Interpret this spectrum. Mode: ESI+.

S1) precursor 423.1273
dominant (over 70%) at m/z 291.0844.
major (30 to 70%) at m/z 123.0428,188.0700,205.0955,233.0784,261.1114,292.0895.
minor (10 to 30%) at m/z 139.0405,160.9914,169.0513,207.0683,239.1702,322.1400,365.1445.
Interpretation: Neutral losses: C5H8O4 to 291.0844. tR 1.2 min.

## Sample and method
Organism or sample type: Homo sapiens
Mass spectrometer: maXis (Bruker Daltonics maXis series)
Study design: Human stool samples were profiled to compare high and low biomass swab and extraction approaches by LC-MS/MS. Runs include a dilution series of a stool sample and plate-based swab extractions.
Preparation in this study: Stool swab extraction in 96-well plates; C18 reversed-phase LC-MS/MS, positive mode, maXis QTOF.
Material: human stool
Title: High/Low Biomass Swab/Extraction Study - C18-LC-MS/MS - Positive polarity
Keywords: HighBiomass, LowBiomass
